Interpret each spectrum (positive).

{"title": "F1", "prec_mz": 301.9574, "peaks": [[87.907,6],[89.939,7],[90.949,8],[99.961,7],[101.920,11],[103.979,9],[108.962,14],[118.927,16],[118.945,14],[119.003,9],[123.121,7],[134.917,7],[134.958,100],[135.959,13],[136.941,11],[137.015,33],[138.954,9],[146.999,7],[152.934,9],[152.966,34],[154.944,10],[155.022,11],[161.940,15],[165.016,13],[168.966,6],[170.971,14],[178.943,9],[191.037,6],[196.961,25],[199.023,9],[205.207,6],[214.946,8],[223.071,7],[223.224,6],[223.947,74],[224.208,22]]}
Reads as inorganic or metal-containing ion. This scan alone may not settle the call. Confidence 0.73. Elutes at 480 s.

{"title": "F2", "prec_mz": 376.3425, "peaks": [[70.069,3],[71.084,5,"C5H11+"],[75.041,4],[81.069,16,"C6H9+"],[83.085,6,"C6H11+"],[85.101,6,"C6H13+"],[95.085,15,"C7H11+"],[97.100,6,"C7H13+"],[109.099,27],[111.117,12,"C8H15+"],[123.117,14,"C9H15+"],[137.126,7],[138.106,4],[179.177,5],[249.261,8],[250.259,4],[267.267,92,"C18H35O+"],[268.276,14],[285.285,20],[341.305,100,"C21H41O3+ loss of H2O + NH3"],[342.308,25],[359.315,5,"C21H43O4+ loss of NH3"]]}
Probably MG 18:0, C21H42O4, as [M+NH4]+. Confidence 0.73. Elutes at 294 s.

{"title": "F3", "prec_mz": 741.2208, "peaks": [[71.050,4,"C4H7O+"],[85.028,18,"C4H5O2+"],[129.053,3],[271.061,6,"C15H11O5+"],[283.062,75,"C16H11O5+"],[284.067,13],[295.061,4,"C17H11O5+"],[309.075,8,"C18H13O5+"],[313.071,100,"C17H13O6+"],[314.074,20],[323.091,13,"C19H15O5+"],[337.072,35,"C19H13O6+"],[338.073,8],[349.072,8,"C20H13O6+"],[351.086,5,"C20H15O6+"],[361.071,12,"C21H13O6+"],[367.081,36,"C20H15O7+"],[368.087,6],[379.081,20,"C21H15O7+"],[380.089,6],[397.093,30],[398.095,6],[415.105,51],[416.107,10],[433.114,64,"C21H21O10+"],[434.118,12],[577.158,10],[595.170,94,"C27H31O15+"],[596.173,20],[741.228,13,"precursor"]]}
C33H41O19+; most likely C33H40O19 as [M+H]+. No structure assigned. Confidence 0.88. Elutes at 125 s.
Structure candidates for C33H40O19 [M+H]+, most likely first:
6% CC1OC(OC2C(c3c(O)cc(OC4OC(CO)C(O)C(O)C4O)c4c(=O)cc(-c5ccc(O)cc5)oc34)OC(CO)C(O)C2O)C(O)C(O)C1O
4% 7-O-[alpha-rhamnosyl-(1->2)-glucosyl]isovitexin, CC1OC(OC2C(Oc3cc4oc(-c5ccc(O)cc5)cc(=O)c4c(O)c3C3OC(CO)C(O)C(O)C3O)OC(CO)C(O)C2O)C(O)C(O)C1O
90% not listed

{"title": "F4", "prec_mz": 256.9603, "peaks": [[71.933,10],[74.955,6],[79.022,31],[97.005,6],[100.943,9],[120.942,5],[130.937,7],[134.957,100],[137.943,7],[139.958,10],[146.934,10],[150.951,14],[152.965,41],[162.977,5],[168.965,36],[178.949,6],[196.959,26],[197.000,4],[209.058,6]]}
Reads as inorganic or metal-containing ion. Confidence 0.80. Elutes at 479 s.

{"title": "F5", "prec_mz": 288.2540, "peaks": [[70.071,4],[71.089,7],[79.052,5],[81.071,10,"C6H9+"],[88.076,32,"C4H10NO+"],[89.064,4],[90.082,6],[95.085,10,"C7H11+"],[96.090,5],[99.064,5],[106.062,5],[106.085,68,"C4H12NO2+"],[142.089,4],[144.056,8],[154.125,3],[170.916,5],[183.173,9,"C12H23O+"],[227.201,100,"C14H27O2+ loss of C2H7NO"],[228.208,5],[270.237,19],[271.182,3],[288.257,21]]}
Likely Lauryl diethanolamide, CCCCCCCCCCCC(=O)N(CCO)CCO or a close isomer (C16H33NO3, [M+H]+). Class: Fatty Acyls. Confidence 0.85. Elutes at 209 s.
Structure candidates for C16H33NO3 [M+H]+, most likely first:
85% Lauryl diethanolamide, CCCCCCCCCCCC(=O)N(CCO)CCO
15% not listed

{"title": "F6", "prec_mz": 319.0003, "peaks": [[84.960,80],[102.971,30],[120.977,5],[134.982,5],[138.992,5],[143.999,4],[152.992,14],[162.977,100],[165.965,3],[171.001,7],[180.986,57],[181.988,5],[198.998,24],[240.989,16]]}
Reads as inorganic or metal-containing ion. Confidence 0.80. Elutes at 481 s.

{"title": "F7", "prec_mz": 492.4033, "peaks": [[226.216,6,"C14H28NO+"],[270.244,100,"C16H32NO2+"],[271.247,22],[492.409,64]]}
[M+Na]+ of C28H55NO4; a weak lead is 2-[dodecanoyl(2-hydroxyethyl)amino]ethyl dodecanoate, CCCCCCCCCCCC(=O)OCCN(CCO)C(=O)CCCCCCCCCCC or something close to it. Confidence 0.54. Elutes at 323 s.
Structure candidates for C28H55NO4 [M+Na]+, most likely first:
54% 2-[dodecanoyl(2-hydroxyethyl)amino]ethyl dodecanoate, CCCCCCCCCCCC(=O)OCCN(CCO)C(=O)CCCCCCCCCCC
46% not listed

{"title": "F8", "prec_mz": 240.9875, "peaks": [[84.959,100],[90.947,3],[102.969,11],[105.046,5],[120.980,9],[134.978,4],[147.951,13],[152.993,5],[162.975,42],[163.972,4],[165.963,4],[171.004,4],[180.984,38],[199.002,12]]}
Reads as inorganic or metal-containing ion. Confidence 0.80. Elutes at 471 s.

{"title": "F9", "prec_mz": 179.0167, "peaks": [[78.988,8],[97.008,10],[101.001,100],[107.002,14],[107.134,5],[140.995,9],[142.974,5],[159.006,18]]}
Tentative composition C4H12NaO2S2+. This scan alone may not settle the call. Some main peaks are unassigned, so the spectrum may be mixed. Elutes at 33 s.

{"title": "F10", "prec_mz": 348.3114, "peaks": [[71.084,8,"C5H11+"],[83.086,4,"C6H11+"],[85.101,6,"C6H13+"],[95.087,16,"C7H11+"],[97.102,6,"C7H13+"],[109.103,7],[239.240,51,"C16H31O+"],[240.238,6],[257.249,14,"C16H33O2+ loss of C3H9NO2"],[313.277,100,"C19H37O3+ loss of H2O + NH3"],[314.280,13]]}
Probably MG 16:0, C19H38O4, as [M+NH4]+. Confidence 0.88. Elutes at 274 s.

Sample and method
Mass spectrometer: Maxis II HD Bruker q-TOF
Run details: material: [(2R,3S,4R,5S)-3,4,5-trihydroxyoxan-2-yl]methyl 3,4,5-trihydroxybenzoate; run type: standard
Dataset: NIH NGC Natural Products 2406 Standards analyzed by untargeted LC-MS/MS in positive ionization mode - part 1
